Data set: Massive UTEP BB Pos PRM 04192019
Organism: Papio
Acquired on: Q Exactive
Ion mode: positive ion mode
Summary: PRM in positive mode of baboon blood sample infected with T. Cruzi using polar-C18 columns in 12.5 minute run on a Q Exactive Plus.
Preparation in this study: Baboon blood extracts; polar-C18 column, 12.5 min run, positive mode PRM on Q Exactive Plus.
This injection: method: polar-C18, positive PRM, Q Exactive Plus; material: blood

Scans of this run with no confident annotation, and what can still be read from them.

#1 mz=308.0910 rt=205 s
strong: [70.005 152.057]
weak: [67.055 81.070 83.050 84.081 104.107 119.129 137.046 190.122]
Tentative composition C17H11N5Na+. A better scan would help confirm this. Much of the strong signal is not assigned to this ion.

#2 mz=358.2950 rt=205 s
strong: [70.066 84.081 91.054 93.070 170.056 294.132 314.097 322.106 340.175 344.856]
Tentative composition C20H40NO4+. A better scan would help confirm this.

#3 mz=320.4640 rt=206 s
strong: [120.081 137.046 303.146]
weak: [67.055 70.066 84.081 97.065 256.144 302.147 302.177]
Low-mass fragments fit 120.081 C8H10N+, 84.081 C5H10N+, 70.066 C4H8N+, 67.055 C5H7+. Possible markers: 120.081 (phenylalanine immonium).

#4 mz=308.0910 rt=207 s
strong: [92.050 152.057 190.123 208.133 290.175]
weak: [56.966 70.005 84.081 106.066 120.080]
Tentative composition C17H11N5Na+. A better scan would help confirm this.

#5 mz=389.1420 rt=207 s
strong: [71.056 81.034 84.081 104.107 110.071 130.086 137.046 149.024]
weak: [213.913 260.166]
Low-mass fragments fit 104.107 C5H14NO+, 84.081 C5H10N+. Possible markers: 104.107 (choline), 84.081 (lysine or pipecolate immonium).

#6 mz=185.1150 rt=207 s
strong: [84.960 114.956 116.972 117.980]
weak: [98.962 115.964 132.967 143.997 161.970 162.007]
Reads as inorganic or metal-containing ion. A better scan would help confirm this.

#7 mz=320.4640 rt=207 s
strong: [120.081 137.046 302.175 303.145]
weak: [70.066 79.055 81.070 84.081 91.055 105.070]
Low-mass fragments fit 120.081 C8H10N+, 105.070 C8H9+, 91.055 C7H7+, 84.081 C5H10N+, 81.070 C6H9+, 79.055 C6H7+, 70.066 C4H8N+. Possible markers: 120.081 (phenylalanine immonium).

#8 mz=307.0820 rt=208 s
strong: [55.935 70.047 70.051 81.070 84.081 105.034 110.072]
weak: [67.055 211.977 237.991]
Low-mass fragments fit 84.081 C5H10N+, 81.070 C6H9+, 67.055 C5H7+. Possible markers: 84.081 (lysine or pipecolate immonium).

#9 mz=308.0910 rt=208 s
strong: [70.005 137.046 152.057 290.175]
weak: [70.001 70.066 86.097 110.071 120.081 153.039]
Tentative composition C17H11N5Na+. A better scan would help confirm this.

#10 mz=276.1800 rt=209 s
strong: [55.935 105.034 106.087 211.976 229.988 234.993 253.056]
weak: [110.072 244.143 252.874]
Composition C13H26NO5+; not identified further. A better scan would help confirm this. Much of the strong signal is not assigned to this ion.

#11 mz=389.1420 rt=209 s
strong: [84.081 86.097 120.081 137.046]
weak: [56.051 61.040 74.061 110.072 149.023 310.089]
Low-mass fragments fit 120.081 C8H10N+, 86.097 C5H12N+, 84.081 C5H10N+, 74.061 C3H8NO+, 56.051 C3H6N+. Possible markers: 120.081 (phenylalanine immonium), 86.097 (leucine or isoleucine immonium), 84.081 (lysine or pipecolate immonium).

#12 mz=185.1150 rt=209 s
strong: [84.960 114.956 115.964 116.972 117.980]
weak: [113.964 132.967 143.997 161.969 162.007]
Reads as inorganic or metal-containing ion. A better scan would help confirm this.

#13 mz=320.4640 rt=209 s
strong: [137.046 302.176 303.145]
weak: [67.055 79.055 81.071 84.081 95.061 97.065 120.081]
Low-mass fragments fit 95.061 C5H7N2+, 84.081 C5H10N+, 81.071 C6H9+, 79.055 C6H7+, 67.055 C5H7+.

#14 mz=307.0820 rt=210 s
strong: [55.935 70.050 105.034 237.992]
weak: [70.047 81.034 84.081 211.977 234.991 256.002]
Tentative composition C16H11N4O3+. This spectrum alone may not be enough to confirm it.

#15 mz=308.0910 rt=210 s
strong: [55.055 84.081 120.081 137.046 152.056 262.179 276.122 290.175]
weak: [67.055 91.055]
Tentative composition C17H11N5Na+. A better scan would help confirm this.

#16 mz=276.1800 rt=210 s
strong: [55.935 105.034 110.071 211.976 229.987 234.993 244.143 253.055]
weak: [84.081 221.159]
Low-mass fragments fit 84.081 C5H10N+. Possible markers: 84.081 (lysine or pipecolate immonium).

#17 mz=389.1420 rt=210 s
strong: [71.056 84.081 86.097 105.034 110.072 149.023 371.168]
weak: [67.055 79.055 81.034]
Low-mass fragments fit 86.097 C5H12N+, 84.081 C5H10N+, 79.055 C6H7+, 67.055 C5H7+. Possible markers: 86.097 (leucine or isoleucine immonium), 84.081 (lysine or pipecolate immonium).

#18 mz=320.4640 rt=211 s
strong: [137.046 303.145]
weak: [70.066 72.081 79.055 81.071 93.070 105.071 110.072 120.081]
Low-mass fragments fit 120.081 C8H10N+, 105.071 C8H9+, 93.070 C7H9+, 81.071 C6H9+, 79.055 C6H7+, 72.081 C4H10N+, 70.066 C4H8N+. Possible markers: 70.066 (proline immonium).

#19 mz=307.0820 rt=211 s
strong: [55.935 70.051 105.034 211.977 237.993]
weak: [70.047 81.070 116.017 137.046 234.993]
Low-mass fragments fit 81.070 C6H9+.

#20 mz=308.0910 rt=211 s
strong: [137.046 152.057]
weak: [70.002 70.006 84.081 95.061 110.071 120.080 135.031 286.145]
Tentative composition C17H11N5Na+. A better scan would help confirm this. Much of the strong signal is not assigned to this ion.

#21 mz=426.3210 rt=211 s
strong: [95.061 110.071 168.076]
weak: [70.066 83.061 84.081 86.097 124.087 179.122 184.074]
Low-mass fragments fit 95.061 C5H7N2+, 86.097 C5H12N+, 84.081 C5H10N+, 83.061 C4H7N2+, 70.066 C4H8N+.

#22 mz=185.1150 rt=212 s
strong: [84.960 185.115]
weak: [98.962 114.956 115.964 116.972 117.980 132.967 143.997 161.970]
Reads as inorganic or metal-containing ion. A better scan would help confirm this.

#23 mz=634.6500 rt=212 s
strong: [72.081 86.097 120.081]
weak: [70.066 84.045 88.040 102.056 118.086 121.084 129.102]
Ranked ion formulas (unconfirmed): C42H84NO2+ (68% of fragment height). If C42H84NO2+: fragments: 120.081 C8H10N+, 118.086 C5H12NO2+, 102.056 C4H8NO2+, 88.040 C3H6NO2+, 86.097 C5H12N+, 84.045 C4H6NO+, 72.081 C4H10N+, 70.066 C4H8N+.

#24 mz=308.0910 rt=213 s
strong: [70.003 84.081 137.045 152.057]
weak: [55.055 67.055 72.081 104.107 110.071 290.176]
Tentative composition C17H11N5Na+. A better scan would help confirm this. Much of the strong signal is not assigned to this ion.

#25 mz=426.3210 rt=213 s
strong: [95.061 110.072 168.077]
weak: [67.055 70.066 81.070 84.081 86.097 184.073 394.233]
Low-mass fragments fit 95.061 C5H7N2+, 86.097 C5H12N+, 84.081 C5H10N+, 81.070 C6H9+, 70.066 C4H8N+, 67.055 C5H7+.

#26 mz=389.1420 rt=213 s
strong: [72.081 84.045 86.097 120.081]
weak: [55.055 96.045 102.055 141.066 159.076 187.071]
Low-mass fragments fit 120.081 C8H10N+, 102.055 C4H8NO2+, 86.097 C5H12N+, 84.045 C4H6NO+, 72.081 C4H10N+, 55.055 C4H7+. Possible markers: 120.081 (phenylalanine immonium), 86.097 (leucine or isoleucine immonium), 84.045 (glutamate or glutamine fragment).

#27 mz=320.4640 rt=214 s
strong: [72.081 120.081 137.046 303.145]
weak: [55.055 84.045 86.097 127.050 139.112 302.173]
Low-mass fragments fit 120.081 C8H10N+, 86.097 C5H12N+, 84.045 C4H6NO+, 72.081 C4H10N+, 55.055 C4H7+. Possible markers: 120.081 (phenylalanine immonium).

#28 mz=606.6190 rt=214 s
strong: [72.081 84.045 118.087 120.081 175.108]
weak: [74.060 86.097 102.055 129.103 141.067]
Ranked ion formulas (unconfirmed): C40H80NO2+ (56% of fragment height). If C40H80NO2+: peaks explained: 120.081 C8H10N+, 118.087 C5H12NO2+, 102.055 C4H8NO2+, 86.097 C5H12N+, 84.045 C4H6NO+, 74.060 C3H8NO+, 72.081 C4H10N+.

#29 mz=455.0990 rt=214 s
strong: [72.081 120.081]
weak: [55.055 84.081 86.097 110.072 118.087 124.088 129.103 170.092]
Low-mass fragments fit 118.087 C5H12NO2+, 86.097 C5H12N+, 84.081 C5H10N+, 72.081 C4H10N+, 55.055 C4H7+. Possible markers: 86.097 (leucine or isoleucine immonium).

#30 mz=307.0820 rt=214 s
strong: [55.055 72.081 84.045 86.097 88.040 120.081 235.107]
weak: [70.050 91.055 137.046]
Low-mass fragments fit 91.055 C7H7+, 88.040 C3H6NO2+, 86.097 C5H12N+, 84.045 C4H6NO+, 72.081 C4H10N+, 55.055 C4H7+. Possible markers: 91.055 (benzyl or tropylium), 86.097 (leucine or isoleucine immonium), 84.045 (glutamate or glutamine fragment).
